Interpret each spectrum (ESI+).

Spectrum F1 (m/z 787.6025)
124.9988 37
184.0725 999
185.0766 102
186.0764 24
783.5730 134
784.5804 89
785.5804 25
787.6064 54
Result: Composition C44H85NO8P+; not identified further. Class: Glycerophospholipids. The selected precursor is its M+1 isotope peak. Retention 634 s.

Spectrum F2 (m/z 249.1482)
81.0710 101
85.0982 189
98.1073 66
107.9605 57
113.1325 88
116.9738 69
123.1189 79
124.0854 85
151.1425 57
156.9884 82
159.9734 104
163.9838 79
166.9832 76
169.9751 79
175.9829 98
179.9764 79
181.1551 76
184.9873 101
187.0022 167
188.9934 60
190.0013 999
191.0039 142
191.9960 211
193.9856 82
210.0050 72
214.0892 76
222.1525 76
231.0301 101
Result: Tentative composition C15H21O3+. Much of the strong signal is not assigned to this ion. Retention 637 s.

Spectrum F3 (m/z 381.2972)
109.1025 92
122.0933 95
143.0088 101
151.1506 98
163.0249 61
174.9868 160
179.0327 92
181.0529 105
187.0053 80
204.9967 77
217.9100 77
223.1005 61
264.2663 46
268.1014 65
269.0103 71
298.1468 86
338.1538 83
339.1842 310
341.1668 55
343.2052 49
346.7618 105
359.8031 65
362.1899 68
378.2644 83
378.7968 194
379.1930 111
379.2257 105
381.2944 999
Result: Tentative composition C21H42NaO4+. This scan alone may not settle the call. Much of the strong signal is not assigned to this ion. Retention 637 s.

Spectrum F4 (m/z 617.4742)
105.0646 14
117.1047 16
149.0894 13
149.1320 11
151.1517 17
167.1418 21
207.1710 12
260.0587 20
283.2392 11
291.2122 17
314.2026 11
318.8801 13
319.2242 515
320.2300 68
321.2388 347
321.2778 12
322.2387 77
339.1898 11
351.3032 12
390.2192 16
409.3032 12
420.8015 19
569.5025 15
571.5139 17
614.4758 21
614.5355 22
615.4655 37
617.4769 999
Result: C36H66NaO6+; most likely C36H66O6 as [M+Na]+. No structure assigned. Retention 641 s.

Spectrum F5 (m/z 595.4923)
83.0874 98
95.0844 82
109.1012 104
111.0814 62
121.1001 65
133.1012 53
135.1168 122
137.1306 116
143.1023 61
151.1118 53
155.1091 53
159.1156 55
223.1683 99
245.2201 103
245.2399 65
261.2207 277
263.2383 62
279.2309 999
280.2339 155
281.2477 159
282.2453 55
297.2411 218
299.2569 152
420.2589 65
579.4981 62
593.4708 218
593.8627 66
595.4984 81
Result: C36H67O6+; most likely C36H66O6 as [M+H]+. No structure assigned. Retention 642 s.
Chance of each structure for C36H66O6 [M+H]+: CCCCCCC(O)CC1OC1CCCCCCCC(=O)OC(CC=CCCCCCCCC(=O)O)CCCCCC (7%) | not listed (93%)

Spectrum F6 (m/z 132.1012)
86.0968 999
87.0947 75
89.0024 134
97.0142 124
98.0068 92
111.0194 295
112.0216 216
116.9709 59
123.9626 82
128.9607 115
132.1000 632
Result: Losses from the precursor: CH2O2 to 86.0968. Fragments with one fitting formula: 86.0968 C5H12N+. Commonly read as 86.0968 (leucine or isoleucine immonium), though other structures fit. Formula candidates: C6H14NO2+ 0.13. Retention 642 s.

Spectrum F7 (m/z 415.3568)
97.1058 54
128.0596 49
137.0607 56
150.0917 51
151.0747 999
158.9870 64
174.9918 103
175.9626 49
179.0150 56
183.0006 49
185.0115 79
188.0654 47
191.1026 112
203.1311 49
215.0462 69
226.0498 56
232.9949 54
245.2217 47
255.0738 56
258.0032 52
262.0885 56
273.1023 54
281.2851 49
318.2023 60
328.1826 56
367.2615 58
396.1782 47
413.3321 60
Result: Tentative composition C28H47O2+. Class: Prenol lipids. Retention 642 s.
Chance of each structure for C28H46O2 [M+H]+: CC(C)=CCCC(C)CCCC(C)CCCC1(C)CCc2cc(O)c(C)c(C)c2O1 (5%) | CC(=CCCC1(C)CCc2cc(O)c(C)c(C)c2O1)CCCC(C)CCCC(C)C (4%) | CC(C)=CCCC(C)CCCC(C)CCCC1(C)CCc2c(C)c(O)cc(C)c2O1 (4%) | CC(=CCCC(C)CCCC1(C)CCc2cc(O)c(C)c(C)c2O1)CCCC(C)C (3%) | not listed (84%)

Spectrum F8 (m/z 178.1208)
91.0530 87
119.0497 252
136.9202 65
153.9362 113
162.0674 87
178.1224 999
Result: Tentative composition C11H16NO+. Retention 646 s.

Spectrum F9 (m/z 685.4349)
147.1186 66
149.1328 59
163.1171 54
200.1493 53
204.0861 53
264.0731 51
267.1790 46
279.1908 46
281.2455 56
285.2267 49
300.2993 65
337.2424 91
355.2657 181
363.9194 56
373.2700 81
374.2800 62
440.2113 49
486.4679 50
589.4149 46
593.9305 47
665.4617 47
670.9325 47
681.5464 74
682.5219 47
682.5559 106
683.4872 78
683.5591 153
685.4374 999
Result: Composition C42H63NaO4P+; not identified further. Another ion of the same compound would help confirm this. Retention 651 s.

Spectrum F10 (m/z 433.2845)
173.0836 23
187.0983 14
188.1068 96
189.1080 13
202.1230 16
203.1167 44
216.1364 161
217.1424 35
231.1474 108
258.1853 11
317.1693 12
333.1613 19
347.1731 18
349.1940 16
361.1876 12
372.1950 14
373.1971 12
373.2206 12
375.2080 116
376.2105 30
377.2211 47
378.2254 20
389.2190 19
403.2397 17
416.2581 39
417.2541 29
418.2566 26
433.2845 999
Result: Losses from the precursor: NH3 to 416.2581, C4H8 to 377.2211. Likely CCOc1ccc2c(c1)C(C)=CC(C)(C)N2c1cc(OCC)cc2c1NC(C)(C)C=C2C (C28H36N2O2, [M+H]+). Class: Quinolines and derivatives. Retention 656 s.
Chance of each structure for C28H36N2O2 [M+H]+: CCOc1ccc2c(c1)C(C)=CC(C)(C)N2c1cc(OCC)cc2c1NC(C)(C)C=C2C (71%) | not listed (29%)

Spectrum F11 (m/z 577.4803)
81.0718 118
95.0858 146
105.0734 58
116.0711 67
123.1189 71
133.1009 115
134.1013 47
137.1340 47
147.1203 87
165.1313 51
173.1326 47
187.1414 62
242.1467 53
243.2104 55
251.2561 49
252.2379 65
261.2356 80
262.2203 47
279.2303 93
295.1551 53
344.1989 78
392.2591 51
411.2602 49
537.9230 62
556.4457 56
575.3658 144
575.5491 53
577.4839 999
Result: Main product ions: 295.1551 C16H23O5+, 279.2303 C18H31O2+, 243.2104 C18H27+, 173.1326 C13H17+, 133.1009 C10H13+, 95.0858 C7H11+. Tentative composition C36H65O5+. Retention 656 s.

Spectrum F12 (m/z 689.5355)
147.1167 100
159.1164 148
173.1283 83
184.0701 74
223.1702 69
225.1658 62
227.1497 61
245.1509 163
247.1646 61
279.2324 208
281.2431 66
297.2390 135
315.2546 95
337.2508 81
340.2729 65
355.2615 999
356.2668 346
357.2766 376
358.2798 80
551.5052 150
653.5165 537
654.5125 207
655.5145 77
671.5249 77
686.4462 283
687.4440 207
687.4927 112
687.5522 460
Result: Losses from the precursor: 2 H2O to 653.5165. Tentative composition C42H73O7+. Class: Steroids and steroid derivatives. Retention 658 s.

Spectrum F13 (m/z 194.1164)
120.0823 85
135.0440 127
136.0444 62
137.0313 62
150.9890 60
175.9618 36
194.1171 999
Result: Losses from the precursor: C3H9N to 135.0440. Tentative composition C11H16NO2+. This scan alone may not settle the call. Retention 665 s.

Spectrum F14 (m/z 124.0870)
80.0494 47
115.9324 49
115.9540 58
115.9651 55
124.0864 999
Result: Tentative composition C6H10N3+. Retention 666 s.

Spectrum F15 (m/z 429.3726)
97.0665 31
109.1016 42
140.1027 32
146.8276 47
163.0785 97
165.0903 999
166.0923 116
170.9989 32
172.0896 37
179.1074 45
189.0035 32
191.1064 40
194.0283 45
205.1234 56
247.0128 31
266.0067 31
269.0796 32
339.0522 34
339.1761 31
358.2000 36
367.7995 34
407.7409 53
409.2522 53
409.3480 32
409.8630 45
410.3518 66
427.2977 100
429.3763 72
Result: Tentative composition C29H49O2+. Retention 668 s.

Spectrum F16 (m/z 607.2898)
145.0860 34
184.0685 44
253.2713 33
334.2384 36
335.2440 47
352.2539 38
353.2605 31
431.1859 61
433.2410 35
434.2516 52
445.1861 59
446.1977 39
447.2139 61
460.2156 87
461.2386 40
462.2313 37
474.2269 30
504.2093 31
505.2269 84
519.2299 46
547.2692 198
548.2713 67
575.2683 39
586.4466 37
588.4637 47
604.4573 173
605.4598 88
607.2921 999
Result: Losses from the precursor: C2H4O2 to 547.2692. Fragments: 547.2692 C34H35N4O3+, 445.1861 C25H25N4O4+. Tentative composition C36H39N4O5+. Retention 672 s.

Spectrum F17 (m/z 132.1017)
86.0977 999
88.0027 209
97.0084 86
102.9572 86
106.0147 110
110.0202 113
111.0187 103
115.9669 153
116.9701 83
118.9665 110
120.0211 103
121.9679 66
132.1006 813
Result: Composition C6H14NO2+; not identified further. This scan alone may not settle the call. Retention 674 s.

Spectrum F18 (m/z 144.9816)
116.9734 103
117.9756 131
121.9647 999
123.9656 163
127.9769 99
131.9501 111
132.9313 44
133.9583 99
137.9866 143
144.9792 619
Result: Likely inorganic or metal-containing ion. Retention 679 s.

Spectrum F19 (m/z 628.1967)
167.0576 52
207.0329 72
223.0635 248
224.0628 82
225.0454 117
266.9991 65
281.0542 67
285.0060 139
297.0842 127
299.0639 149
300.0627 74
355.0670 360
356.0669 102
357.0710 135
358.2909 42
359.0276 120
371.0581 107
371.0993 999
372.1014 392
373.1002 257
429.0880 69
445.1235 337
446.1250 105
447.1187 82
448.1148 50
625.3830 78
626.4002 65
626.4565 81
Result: Likely siloxane background ion. Retention 682 s.

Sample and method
Organism or sample type: Mus musculus
Acquired on: maXis
Study design: Fecal metabolomics of mice on high-fat or normal chow diet across NAFLD, NASH and HCC models, including knockouts of immune genes (Iga, Cd8a, Rag1) and antibiotic treatment. The design compares immune-deficient mice with wild-type controls and diets.
Strain: C57Bl/6
Time: 6 months
Treatment: normal chow diet
Extract: ethanol-water (9:1)
Material: feces
Method: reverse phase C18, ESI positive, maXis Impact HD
Genotype: wild type
Health: NASH, lean
Antibiotics: none
Study: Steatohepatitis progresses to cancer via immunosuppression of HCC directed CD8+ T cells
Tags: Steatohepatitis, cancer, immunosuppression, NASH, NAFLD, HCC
